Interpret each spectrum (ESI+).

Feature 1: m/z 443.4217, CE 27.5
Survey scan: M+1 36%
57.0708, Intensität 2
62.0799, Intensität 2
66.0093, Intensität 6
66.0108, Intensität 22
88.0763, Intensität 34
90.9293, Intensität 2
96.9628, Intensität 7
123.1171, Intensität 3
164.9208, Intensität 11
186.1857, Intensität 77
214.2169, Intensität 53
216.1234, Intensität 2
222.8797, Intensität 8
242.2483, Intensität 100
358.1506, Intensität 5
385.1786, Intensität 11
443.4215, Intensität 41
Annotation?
Candidate ion formulas, none certain: C26H55N2O3+ 0.84. Top candidate: [M+H]+ of C26H54N2O3. Assuming C26H55N2O3+: fragment formulas: 242.2483 C15H32NO+, 214.2169 C13H28NO+, 186.1857 C11H24NO+, 88.0763 C4H10NO+. RT 170 s.

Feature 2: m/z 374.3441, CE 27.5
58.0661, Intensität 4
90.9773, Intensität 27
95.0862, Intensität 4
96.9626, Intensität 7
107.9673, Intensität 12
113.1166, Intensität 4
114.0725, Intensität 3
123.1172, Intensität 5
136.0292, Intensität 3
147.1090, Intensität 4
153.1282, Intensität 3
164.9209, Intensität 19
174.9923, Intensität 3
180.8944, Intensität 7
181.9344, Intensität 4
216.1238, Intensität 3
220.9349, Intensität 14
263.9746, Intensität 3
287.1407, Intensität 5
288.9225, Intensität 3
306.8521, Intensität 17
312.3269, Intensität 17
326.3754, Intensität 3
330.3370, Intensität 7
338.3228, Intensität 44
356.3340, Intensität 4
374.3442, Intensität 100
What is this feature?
Losses from the precursor: 2 H2O to 338.3228. Fragments with one fitting formula: 153.1282 C10H17O+, 123.1172 C9H15+, 95.0862 C7H11+. The spectrum may be mixed. RT 162 s.

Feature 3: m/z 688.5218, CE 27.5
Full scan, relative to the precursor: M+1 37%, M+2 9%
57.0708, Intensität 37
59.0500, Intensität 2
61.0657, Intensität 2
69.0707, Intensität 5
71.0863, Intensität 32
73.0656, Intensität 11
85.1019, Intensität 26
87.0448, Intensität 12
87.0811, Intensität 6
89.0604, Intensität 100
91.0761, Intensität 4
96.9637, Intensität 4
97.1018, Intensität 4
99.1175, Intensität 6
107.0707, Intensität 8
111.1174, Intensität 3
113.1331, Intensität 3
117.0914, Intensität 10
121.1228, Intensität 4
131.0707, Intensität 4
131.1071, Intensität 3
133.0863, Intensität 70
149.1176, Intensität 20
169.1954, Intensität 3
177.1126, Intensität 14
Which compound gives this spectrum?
Tentatively CCCCCCCCCCCCOCCOCCOCCOCCOCCOCCOCCOCCOCCOCCOCCO or a related isomer (C34H70O12, [M+NH4]+). Class: Organooxygen compounds. Confidence 0.56. RT 164 s.
Ranked candidates for C34H70O12 [M+NH4]+: 56% CCCCCCCCCCCCOCCOCCOCCOCCOCCOCCOCCOCCOCCOCCOCCO | 44% not listed
Assigned peaks: 57.0708 C4H9+ | 69.0707 C5H9+ | 71.0863 C5H11+ | 73.0656 C4H9O+ | 85.1019 C6H13+ | 87.0448 C4H7O2+ | 87.0811 C5H11O+ | 89.0604 C4H9O2+ | 99.1175 C7H15+ | 107.0707 C4H11O3+ | 117.0914 C6H13O2+ | 131.0707 C6H11O3+ | 133.0863 C6H13O3+ | 149.1176 C7H17O3+ | 177.1126 C8H17O4+

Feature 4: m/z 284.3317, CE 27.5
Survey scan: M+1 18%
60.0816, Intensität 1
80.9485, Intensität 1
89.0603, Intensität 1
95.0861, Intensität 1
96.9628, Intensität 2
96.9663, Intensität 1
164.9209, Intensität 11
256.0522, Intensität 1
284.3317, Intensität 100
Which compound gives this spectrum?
Best ion formula, uncertain: C19H42N+. The call may need more than this one scan. RT 161 s.

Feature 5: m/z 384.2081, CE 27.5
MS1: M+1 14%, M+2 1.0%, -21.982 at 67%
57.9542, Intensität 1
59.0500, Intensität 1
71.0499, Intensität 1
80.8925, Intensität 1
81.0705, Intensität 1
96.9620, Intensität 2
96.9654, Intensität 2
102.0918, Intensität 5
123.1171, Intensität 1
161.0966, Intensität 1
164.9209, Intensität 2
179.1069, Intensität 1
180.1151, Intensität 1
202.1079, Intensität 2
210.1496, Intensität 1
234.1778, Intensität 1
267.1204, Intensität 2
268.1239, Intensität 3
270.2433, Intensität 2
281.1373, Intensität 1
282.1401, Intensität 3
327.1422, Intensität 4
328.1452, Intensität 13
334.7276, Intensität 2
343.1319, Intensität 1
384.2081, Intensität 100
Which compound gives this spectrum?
Ion formula C18H32NaO7+; adduct and structure open. What was isolated is the M+1 isotope of that ion. RT 163 s.

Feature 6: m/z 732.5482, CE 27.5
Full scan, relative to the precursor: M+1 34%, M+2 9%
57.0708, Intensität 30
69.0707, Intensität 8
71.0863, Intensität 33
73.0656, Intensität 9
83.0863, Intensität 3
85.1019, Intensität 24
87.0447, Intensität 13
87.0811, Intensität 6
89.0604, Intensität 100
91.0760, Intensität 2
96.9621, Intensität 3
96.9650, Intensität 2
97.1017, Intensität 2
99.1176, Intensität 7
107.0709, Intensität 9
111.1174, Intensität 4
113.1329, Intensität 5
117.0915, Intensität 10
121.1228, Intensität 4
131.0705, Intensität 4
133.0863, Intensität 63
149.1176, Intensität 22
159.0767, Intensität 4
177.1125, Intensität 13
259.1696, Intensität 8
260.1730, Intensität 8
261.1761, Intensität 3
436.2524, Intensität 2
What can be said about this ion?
Likely formula C36H74O13 ([M+NH4]+, ion C36H78NO13+). Class: Organooxygen compounds. Confidence 0.88. RT 161 s.
Ranked candidates for C36H74O13 [M+NH4]+: 46% CCCCCCCCCCCCOCCOCCOCCOCCOCCOCCOCCOCCOCCOCCOCCOCCO | 54% not listed
Assigned peaks: 57.0708 C4H9+ | 69.0707 C5H9+ | 71.0863 C5H11+ | 73.0656 C4H9O+ | 85.1019 C6H13+ | 87.0447 C4H7O2+ | 87.0811 C5H11O+ | 89.0604 C4H9O2+ | 99.1176 C7H15+ | 107.0709 C4H11O3+ | 113.1329 C8H17+ | 117.0915 C6H13O2+ | 131.0705 C6H11O3+ | 133.0863 C6H13O3+ | 149.1176 C7H17O3+ | 177.1125 C8H17O4+ | 259.1696 C17H23O2+

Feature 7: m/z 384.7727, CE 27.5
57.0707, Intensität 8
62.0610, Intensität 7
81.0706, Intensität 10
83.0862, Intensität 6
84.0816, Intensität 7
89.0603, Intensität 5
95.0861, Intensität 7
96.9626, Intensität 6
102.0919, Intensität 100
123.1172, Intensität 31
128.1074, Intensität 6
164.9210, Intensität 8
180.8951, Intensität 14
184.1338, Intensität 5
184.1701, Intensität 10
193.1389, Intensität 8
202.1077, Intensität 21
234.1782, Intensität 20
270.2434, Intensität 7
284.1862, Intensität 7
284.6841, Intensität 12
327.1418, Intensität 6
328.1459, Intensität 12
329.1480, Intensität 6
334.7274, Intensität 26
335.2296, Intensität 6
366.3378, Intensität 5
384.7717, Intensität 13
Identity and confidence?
Fragments with one fitting formula: 128.1074 C7H14NO+, 123.1172 C9H15+, 102.0919 C5H12NO+, 95.0861 C7H11+, 89.0603 C4H9O2+, 84.0816 C5H10N+, 83.0862 C6H11+, 81.0706 C6H9+. The spectrum may be mixed. RT 167 s.

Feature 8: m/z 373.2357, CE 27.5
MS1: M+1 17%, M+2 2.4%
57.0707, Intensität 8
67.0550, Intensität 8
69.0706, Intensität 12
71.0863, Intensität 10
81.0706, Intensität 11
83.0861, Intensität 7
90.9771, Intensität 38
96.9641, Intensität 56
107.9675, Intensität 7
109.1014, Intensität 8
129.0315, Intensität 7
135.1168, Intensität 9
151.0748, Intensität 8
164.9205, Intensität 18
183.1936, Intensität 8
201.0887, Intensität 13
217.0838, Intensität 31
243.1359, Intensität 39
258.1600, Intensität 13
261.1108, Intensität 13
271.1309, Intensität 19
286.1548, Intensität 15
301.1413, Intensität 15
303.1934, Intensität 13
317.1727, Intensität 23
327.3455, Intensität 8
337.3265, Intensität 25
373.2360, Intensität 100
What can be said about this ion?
Best ion formula, uncertain: C21H34NaO4+. A better scan would help confirm this. Confidence 0.69. RT 162 s.
Assigned peaks: 57.0707 C4H9+ | 67.0550 C5H7+ | 69.0706 C5H9+ | 71.0863 C5H11+ | 81.0706 C6H9+ | 83.0861 C6H11+ | 109.1014 C8H13+ | 129.0315 C7H6NaO+ | 135.1168 C10H15+ | 201.0887 C11H14NaO2+ loss of C10H20O2 | 217.0838 C11H14NaO3+ loss of C10H20O | 243.1359 C14H20NaO2+ loss of C7H14O2 | 258.1600 C15H23NaO2+• | 261.1108 C13H18NaO4+ loss of C8H16 | 271.1309 C15H20NaO3+ loss of C6H14O | 286.1548 C16H23NaO3+• | 301.1413 C16H22NaO4+ loss of C5H12 | 303.1934 C17H28NaO3+ loss of C4H6O | 317.1727 C17H26NaO4+ loss of C4H8 | 373.2360 precursor

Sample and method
Species: Homo sapiens
Acquired on: Thermo Q Exactive Orbitrap
Material: adipose tissue
Extract: acetonitrile phase (polar lipids)
Clinical group: healthy
Sample: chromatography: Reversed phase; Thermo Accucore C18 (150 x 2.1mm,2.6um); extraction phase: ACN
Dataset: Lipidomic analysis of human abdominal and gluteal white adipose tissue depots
